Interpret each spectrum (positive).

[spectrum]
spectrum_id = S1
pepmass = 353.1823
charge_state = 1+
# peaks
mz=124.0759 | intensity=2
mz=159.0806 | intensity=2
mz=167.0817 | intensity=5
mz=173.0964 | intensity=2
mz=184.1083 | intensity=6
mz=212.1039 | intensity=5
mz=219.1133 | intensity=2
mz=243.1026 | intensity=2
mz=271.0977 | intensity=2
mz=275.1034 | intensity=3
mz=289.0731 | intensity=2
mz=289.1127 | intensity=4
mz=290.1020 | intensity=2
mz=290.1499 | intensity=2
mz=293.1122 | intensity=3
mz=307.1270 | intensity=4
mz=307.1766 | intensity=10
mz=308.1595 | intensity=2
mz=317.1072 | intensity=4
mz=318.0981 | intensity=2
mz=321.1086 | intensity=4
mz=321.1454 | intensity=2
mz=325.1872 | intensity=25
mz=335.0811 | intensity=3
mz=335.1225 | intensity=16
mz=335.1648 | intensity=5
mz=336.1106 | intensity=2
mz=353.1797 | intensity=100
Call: Losses from the precursor: CO to 325.1872, CH2O2 to 307.1766. Fragments with one fitting formula: 167.0817 C8H11N2O2+, 124.0759 C7H10NO+. Observed at 153 s.

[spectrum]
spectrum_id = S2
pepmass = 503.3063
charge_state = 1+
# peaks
mz=83.0490 | intensity=3
mz=87.0443 | intensity=10 | id=C4H7O2+
mz=89.0599 | intensity=100 | id=C4H9O2+ (piece *CCOCCO)
mz=95.0494 | intensity=2
mz=97.0285 | intensity=2
mz=111.0440 | intensity=3
mz=121.0652 | intensity=2
mz=123.0803 | intensity=3
mz=133.0862 | intensity=62 | id=C6H13O3+ (piece *CCOCCOCCO)
mz=137.0600 | intensity=2
mz=149.0606 | intensity=3
mz=159.0809 | intensity=2
mz=163.0762 | intensity=2
mz=177.1127 | intensity=17 | id=C8H17O4+ (piece *CCOCCOCCOCCO)
mz=288.0948 | intensity=2
mz=293.1178 | intensity=2
mz=337.1426 | intensity=2
mz=399.1400 | intensity=2
mz=436.1327 | intensity=2
mz=447.3471 | intensity=7
mz=468.1622 | intensity=3
mz=468.2506 | intensity=2
mz=485.1756 | intensity=5
Call: [M+H]+ of C22H46O12, probably undecaethylene glycol, OCCOCCOCCOCCOCCOCCOCCOCCOCCOCCOCCO. Likely class: Organooxygen compounds. Observed at 259 s.
Candidates for C22H46O12 [M+H]+, with the chance of each: undecaethylene glycol, OCCOCCOCCOCCOCCOCCOCCOCCOCCOCCOCCO (0.84); none of these (0.16)

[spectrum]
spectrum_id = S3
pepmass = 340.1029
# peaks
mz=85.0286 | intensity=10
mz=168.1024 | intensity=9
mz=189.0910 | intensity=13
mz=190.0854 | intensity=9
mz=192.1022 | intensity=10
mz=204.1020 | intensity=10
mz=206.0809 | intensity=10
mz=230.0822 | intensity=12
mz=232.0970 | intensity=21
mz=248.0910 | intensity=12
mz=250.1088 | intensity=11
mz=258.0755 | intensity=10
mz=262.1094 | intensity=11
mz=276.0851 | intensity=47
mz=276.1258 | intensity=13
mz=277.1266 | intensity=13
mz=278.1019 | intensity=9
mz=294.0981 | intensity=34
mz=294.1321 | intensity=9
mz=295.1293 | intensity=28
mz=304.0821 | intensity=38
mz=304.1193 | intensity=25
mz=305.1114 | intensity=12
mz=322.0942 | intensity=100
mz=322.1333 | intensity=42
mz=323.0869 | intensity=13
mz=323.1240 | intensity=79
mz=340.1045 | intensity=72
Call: Composition C15H18NO8+; not identified further. Observed at 123 s.

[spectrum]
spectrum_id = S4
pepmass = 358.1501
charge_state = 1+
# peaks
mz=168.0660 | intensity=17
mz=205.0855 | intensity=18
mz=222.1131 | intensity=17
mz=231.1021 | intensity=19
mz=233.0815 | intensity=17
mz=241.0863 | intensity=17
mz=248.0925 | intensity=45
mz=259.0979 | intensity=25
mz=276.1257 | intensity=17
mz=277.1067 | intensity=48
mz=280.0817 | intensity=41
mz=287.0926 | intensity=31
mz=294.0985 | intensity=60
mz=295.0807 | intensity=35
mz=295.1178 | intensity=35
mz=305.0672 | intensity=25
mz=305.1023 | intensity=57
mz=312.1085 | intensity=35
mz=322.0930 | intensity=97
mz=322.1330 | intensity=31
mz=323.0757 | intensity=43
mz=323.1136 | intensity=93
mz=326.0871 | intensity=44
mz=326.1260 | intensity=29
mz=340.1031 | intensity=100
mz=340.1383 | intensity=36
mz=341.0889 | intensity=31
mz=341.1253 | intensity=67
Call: Losses from the precursor: H2O + NH3 to 323.1136, C2H6O to 312.1085. Fragments with one fitting formula: 168.0660 C8H10NO3+. Observed at 166 s.

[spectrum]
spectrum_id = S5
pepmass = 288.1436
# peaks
mz=85.0651 | intensity=56 | id=C5H9O+
mz=93.0701 | intensity=60 | id=C7H9+
mz=98.0966 | intensity=48 | id=C6H12N+
mz=111.0806 | intensity=40 | id=C7H11O+
mz=137.0597 | intensity=85 | id=C8H9O2+
mz=143.1066 | intensity=65 | id=C8H15O2+
mz=164.0704 | intensity=32
mz=165.0915 | intensity=38 | id=C10H13O2+
mz=166.0865 | intensity=30 | id=C9H12NO2+
mz=178.0868 | intensity=31 | id=C10H12NO2+
mz=182.0814 | intensity=35 | id=C9H12NO3+
mz=193.0860 | intensity=36 | id=C11H13O3+ (C2H9NO3 lost)
mz=196.0973 | intensity=44 | id=C10H14NO3+ (C3H8O3 lost)
mz=207.1020 | intensity=33 | id=C12H15O3+ (CH7NO3 lost)
mz=210.0765 | intensity=100 | id=C10H12NO4+ (C3H10O2 lost)
mz=210.1124 | intensity=84 | id=C11H16NO3+ (C2H6O3 lost)
mz=224.0910 | intensity=66
mz=228.0868 | intensity=45 | id=C10H14NO5+ (C3H8O lost)
mz=235.0963 | intensity=42 | id=C13H15O4+ (2 H2O + NH3 lost)
mz=238.1078 | intensity=73 | id=C12H16NO4+ (CH6O2 lost)
mz=242.1391 | intensity=32 | id=C12H20NO4+ (CH2O2 lost)
mz=253.1077 | intensity=85 | id=C13H17O5+ (H2O + NH3 lost)
mz=256.0828 | intensity=58
mz=256.1174 | intensity=39 | id=C12H18NO5+ (CH4O lost)
mz=256.1549 | intensity=60
mz=270.0970 | intensity=35
mz=271.0808 | intensity=30
mz=271.1165 | intensity=55
Call: Ion formula probably C13H22NO6+. Observed at 203 s.

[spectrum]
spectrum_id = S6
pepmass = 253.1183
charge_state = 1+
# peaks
mz=101.0600 | intensity=4 | id=C5H9O2+
mz=103.0389 | intensity=4 | id=C4H7O3+
mz=111.0440 | intensity=3 | id=C6H7O2+
mz=124.0759 | intensity=5 | id=C7H10NO+
mz=147.0801 | intensity=4 | id=C10H11O+
mz=151.0754 | intensity=2 | id=C9H11O2+
mz=161.0958 | intensity=2 | id=C11H13O+ (CH4N2O3 lost)
mz=165.0910 | intensity=3 | id=C10H13O2+ (C2H4N2O2 lost)
mz=166.0867 | intensity=3 | id=C9H12NO2+ (C3H5NO2 lost)
mz=175.0880 | intensity=3
mz=176.0703 | intensity=3 | id=C10H10NO2+ (C2H7NO2 lost)
mz=189.0910 | intensity=4
mz=190.0869 | intensity=4 | id=C11H12NO2+ (CH5NO2 lost)
mz=193.0983 | intensity=7 | id=C10H13N2O2+ (C2H4O2 lost)
mz=203.0819 | intensity=5 | id=C11H11N2O2+ (CH6O2 lost)
mz=207.0790 | intensity=10
mz=207.1160 | intensity=8
mz=208.0969 | intensity=5 | id=C11H14NO3+ (CH3NO lost)
mz=217.0133 | intensity=3
mz=221.0929 | intensity=14 | id=C11H13N2O3+ (CH4O lost)
mz=221.1286 | intensity=2
mz=225.1243 | intensity=5 | id=C11H17N2O3+ (CO lost)
mz=235.0718 | intensity=9
mz=235.1119 | intensity=27
mz=235.1448 | intensity=4
mz=236.0911 | intensity=8 | id=C12H14NO4+ (NH3 lost)
mz=236.1287 | intensity=4
mz=253.1188 | intensity=100 | id=precursor
Call: Composition C12H17N2O4+; not identified further. Observed at 139 s.

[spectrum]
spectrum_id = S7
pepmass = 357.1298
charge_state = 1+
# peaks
mz=159.0809 | intensity=32 | id=C11H11O+
mz=161.0597 | intensity=26 | id=C10H9O2+
mz=163.0755 | intensity=37 | id=C10H11O2+
mz=175.0753 | intensity=30 | id=C11H11O2+
mz=177.0913 | intensity=28 | id=C11H13O2+
mz=185.0964 | intensity=25 | id=C13H13O+
mz=187.0751 | intensity=34 | id=C12H11O2+
mz=201.0909 | intensity=27 | id=C13H13O2+
mz=203.0712 | intensity=32 | id=C12H11O3+
mz=203.1066 | intensity=28 | id=C13H15O2+
mz=205.0859 | intensity=26 | id=C12H13O3+
mz=229.0863 | intensity=35 | id=C14H13O3+
mz=233.0815 | intensity=33 | id=C13H13O4+
mz=247.0967 | intensity=36 | id=C14H15O4+
mz=257.0802 | intensity=32
mz=275.0919 | intensity=47
mz=276.0872 | intensity=33 | id=C14H14NO5+ (CH7NO3 lost)
mz=283.1280 | intensity=33
mz=293.1049 | intensity=47
mz=294.0977 | intensity=41 | id=C14H16NO6+ (CH5NO2 lost)
mz=303.0872 | intensity=41
mz=311.1172 | intensity=43
mz=321.1003 | intensity=50
mz=322.0928 | intensity=50 | id=C15H16NO7+ (H2O + NH3 lost)
mz=325.1017 | intensity=29
mz=339.1162 | intensity=100
mz=339.1558 | intensity=25
mz=340.1045 | intensity=57 | id=C15H18NO8+ (NH3 lost)
Call: Ion formula probably C15H21N2O8+. Observed at 148 s.

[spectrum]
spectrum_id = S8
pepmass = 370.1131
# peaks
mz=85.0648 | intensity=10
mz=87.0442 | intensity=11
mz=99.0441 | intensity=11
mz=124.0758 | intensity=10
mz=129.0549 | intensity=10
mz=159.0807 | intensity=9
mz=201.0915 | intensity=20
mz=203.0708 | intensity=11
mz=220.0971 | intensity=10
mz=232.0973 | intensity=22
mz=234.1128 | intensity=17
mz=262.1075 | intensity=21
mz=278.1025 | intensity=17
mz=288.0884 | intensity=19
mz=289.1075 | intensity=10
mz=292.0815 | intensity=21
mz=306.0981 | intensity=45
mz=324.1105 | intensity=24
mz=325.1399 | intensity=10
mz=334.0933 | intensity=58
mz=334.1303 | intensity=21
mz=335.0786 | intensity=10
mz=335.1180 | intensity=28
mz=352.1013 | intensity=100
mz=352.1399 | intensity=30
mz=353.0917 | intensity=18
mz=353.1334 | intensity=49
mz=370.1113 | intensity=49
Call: Ion formula probably C16H20NO9+. Observed at 147 s.

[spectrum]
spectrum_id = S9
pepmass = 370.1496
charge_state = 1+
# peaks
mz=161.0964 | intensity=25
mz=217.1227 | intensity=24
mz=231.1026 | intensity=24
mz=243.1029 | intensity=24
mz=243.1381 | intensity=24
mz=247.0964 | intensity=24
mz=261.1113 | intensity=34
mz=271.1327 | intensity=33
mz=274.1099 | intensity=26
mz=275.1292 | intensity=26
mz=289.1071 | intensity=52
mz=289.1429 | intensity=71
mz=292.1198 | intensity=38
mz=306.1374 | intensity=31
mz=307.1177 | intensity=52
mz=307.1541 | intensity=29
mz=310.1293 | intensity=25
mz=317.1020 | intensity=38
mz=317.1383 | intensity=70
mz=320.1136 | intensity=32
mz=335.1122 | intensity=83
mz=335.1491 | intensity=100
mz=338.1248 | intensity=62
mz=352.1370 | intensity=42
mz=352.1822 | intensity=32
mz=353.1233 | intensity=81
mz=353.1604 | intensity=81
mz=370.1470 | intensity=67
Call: Losses from the precursor: NH3 to 353.1233, CH4O to 338.1248, H2O + NH3 to 335.1122, C2H4O2 to 310.1293. Observed at 292 s.

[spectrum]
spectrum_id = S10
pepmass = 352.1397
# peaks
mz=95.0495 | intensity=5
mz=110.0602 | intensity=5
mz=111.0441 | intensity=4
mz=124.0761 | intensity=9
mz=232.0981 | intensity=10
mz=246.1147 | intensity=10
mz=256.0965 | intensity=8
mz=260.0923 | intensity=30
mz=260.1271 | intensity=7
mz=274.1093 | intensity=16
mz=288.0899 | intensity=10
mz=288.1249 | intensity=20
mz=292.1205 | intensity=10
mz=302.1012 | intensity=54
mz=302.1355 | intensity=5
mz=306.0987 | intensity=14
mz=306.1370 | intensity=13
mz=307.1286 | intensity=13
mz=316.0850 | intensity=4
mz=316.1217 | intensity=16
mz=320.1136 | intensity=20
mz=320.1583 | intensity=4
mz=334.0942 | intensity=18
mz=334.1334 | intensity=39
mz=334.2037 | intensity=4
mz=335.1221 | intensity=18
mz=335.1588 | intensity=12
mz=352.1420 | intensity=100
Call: C17H22NO7+; most likely C17H21NO7 as [M+H]+. No structure assigned. Observed at 189 s.

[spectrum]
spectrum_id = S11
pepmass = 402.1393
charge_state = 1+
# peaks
mz=109.0650 | intensity=20 | id=C7H9O+
mz=163.0755 | intensity=23 | id=C10H11O2+
mz=202.1073 | intensity=68 | id=C9H16NO4+
mz=231.1021 | intensity=25 | id=C14H15O3+
mz=245.0815 | intensity=22 | id=C14H13O4+
mz=257.1169 | intensity=24 | id=C16H17O3+
mz=259.0959 | intensity=23 | id=C15H15O4+
mz=261.0752 | intensity=22 | id=C14H13O5+
mz=261.1137 | intensity=23
mz=275.0915 | intensity=33 | id=C15H15O5+
mz=275.1281 | intensity=24 | id=C16H19O4+
mz=285.1117 | intensity=22
mz=293.1013 | intensity=25 | id=C15H17O6+
mz=303.0863 | intensity=31 | id=C16H15O6+ (CH9NO4 lost)
mz=303.1222 | intensity=43
mz=321.0972 | intensity=66 | id=C16H17O7+ (CH7NO3 lost)
mz=321.1346 | intensity=44
mz=331.0823 | intensity=17 | id=C17H15O7+ (H9NO3 lost)
mz=331.1182 | intensity=37
mz=339.1079 | intensity=50 | id=C16H19O8+ (CH5NO2 lost)
mz=339.1441 | intensity=22
mz=349.0919 | intensity=63 | id=C17H17O8+ (2 H2O + NH3 lost)
mz=349.1290 | intensity=64
mz=367.0996 | intensity=100
mz=367.1443 | intensity=68
mz=384.1341 | intensity=29
mz=385.1061 | intensity=48
mz=385.1570 | intensity=20
Call: Composition C17H24NO10+; not identified further. Observed at 197 s.

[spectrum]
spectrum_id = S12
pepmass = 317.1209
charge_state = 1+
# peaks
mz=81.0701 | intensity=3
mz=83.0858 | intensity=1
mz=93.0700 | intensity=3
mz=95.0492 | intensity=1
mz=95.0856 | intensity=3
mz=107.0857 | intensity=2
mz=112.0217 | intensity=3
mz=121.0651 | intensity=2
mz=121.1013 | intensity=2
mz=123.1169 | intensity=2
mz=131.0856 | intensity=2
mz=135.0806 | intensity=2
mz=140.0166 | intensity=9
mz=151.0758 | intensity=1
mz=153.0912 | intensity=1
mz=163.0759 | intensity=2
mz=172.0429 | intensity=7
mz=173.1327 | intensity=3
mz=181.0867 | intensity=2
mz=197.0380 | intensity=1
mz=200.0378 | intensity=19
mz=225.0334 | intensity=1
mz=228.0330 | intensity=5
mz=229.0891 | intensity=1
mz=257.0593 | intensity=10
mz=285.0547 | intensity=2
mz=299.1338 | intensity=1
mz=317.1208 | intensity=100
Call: Fragments with one fitting formula: 173.1327 C13H17+, 151.0758 C9H11O2+, 135.0806 C9H11O+, 131.0856 C10H11+, 123.1169 C9H15+, 121.1013 C9H13+, 121.0651 C8H9O+, 107.0857 C8H11+, 95.0856 C7H11+, 95.0492 C6H7O+, 93.0700 C7H9+, 83.0858 C6H11+, 81.0701 C6H9+. Observed at 266 s.

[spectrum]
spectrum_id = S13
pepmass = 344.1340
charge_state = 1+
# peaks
mz=137.0600 | intensity=13 | id=C8H9O2+
mz=148.1123 | intensity=100 | id=C10H14N+
mz=159.0805 | intensity=11 | id=C11H11O+
mz=163.0756 | intensity=11 | id=C10H11O2+
mz=179.0709 | intensity=12 | id=C10H11O3+
mz=203.1062 | intensity=11 | id=C13H15O2+
mz=217.0860 | intensity=14 | id=C13H13O3+
mz=217.1234 | intensity=13 | id=C14H17O2+
mz=221.0811 | intensity=12 | id=C12H13O4+
mz=235.0968 | intensity=16 | id=C13H15O4+
mz=245.1172 | intensity=17
mz=249.0764 | intensity=15 | id=C13H13O5+ (C2H9NO3 lost)
mz=249.1123 | intensity=14 | id=C14H17O4+ (CH5NO4 lost)
mz=263.0920 | intensity=19 | id=C14H15O5+ (CH7NO3 lost)
mz=263.1283 | intensity=22
mz=266.1033 | intensity=13 | id=C13H16NO5+ (C2H6O3 lost)
mz=280.1207 | intensity=14
mz=281.1021 | intensity=25 | id=C14H17O6+ (CH5NO2 lost)
mz=281.1383 | intensity=13
mz=291.0865 | intensity=14 | id=C15H15O6+ (2 H2O + NH3 lost)
mz=291.1227 | intensity=34
mz=295.0808 | intensity=13 | id=C14H15O7+ (CH7NO lost)
mz=309.0962 | intensity=54 | id=C15H17O7+ (H2O + NH3 lost)
mz=309.1330 | intensity=48
mz=312.1069 | intensity=18
mz=326.1267 | intensity=18
mz=327.1075 | intensity=29 | id=C15H19O8+ (NH3 lost)
mz=327.1440 | intensity=36
Call: Ion formula probably C15H22NO8+. Another ion of the same compound would help confirm this. Observed at 252 s.

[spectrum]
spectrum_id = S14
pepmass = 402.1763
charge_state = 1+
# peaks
mz=87.0443 | intensity=21 | id=C4H7O2+
mz=201.0916 | intensity=20 | id=C13H13O2+
mz=217.0862 | intensity=25 | id=C13H13O3+
mz=231.1016 | intensity=24
mz=243.1021 | intensity=23 | id=C15H15O3+
mz=245.0815 | intensity=19
mz=247.0965 | intensity=23
mz=275.0911 | intensity=44 | id=C15H15O5+
mz=275.1278 | intensity=26 | id=C16H19O4+
mz=277.1068 | intensity=21 | id=C15H17O5+
mz=279.0858 | intensity=19
mz=285.1117 | intensity=19 | id=C17H17O4+
mz=293.1028 | intensity=25 | id=C15H17O6+
mz=303.0850 | intensity=29
mz=303.1225 | intensity=46 | id=C17H19O5+ (CH9NO4 lost)
mz=307.0844 | intensity=19
mz=307.1181 | intensity=21 | id=C16H19O6+ (C2H9NO3 lost)
mz=321.0969 | intensity=59 | id=C16H17O7+ (C2H11NO2 lost)
mz=321.1342 | intensity=41 | id=C17H21O6+ (CH7NO3 lost)
mz=331.1174 | intensity=36 | id=C18H19O6+ (H9NO3 lost)
mz=335.0780 | intensity=20
mz=339.1082 | intensity=47 | id=C16H19O8+ (C2H9NO lost)
mz=349.0916 | intensity=53
mz=349.1272 | intensity=56 | id=C18H21O7+ (2 H2O + NH3 lost)
mz=353.0870 | intensity=20
mz=367.0992 | intensity=100
mz=367.1454 | intensity=63
mz=385.1060 | intensity=46
Call: C18H28NO9+; most likely C18H24O9 as [M+NH4]+. No structure assigned. Observed at 209 s.

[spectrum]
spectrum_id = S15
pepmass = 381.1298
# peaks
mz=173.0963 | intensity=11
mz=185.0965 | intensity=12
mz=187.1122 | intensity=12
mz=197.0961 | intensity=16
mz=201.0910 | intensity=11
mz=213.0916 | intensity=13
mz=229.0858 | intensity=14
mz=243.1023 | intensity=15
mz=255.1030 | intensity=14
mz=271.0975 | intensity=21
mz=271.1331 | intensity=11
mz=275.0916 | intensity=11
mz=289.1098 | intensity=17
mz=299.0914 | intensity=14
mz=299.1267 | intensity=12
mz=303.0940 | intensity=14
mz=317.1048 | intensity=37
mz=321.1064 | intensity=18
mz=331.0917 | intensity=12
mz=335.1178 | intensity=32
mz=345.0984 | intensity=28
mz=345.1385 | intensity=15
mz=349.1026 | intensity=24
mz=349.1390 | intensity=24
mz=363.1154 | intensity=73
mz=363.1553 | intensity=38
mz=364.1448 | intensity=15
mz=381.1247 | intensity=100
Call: Unassigned. Observed at 185 s.

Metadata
Source given for the study: environmental samples
Instrument: Q-Exactive
Study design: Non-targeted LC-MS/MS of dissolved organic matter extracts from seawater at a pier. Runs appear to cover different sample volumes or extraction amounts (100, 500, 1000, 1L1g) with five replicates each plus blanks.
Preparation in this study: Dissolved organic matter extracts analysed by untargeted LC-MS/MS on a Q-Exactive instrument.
This injection: method: Q-Exactive LC-MS/MS; material: seawater dissolved organic matter extract
Study: DOM Scripps Pier - 02162016
Tags: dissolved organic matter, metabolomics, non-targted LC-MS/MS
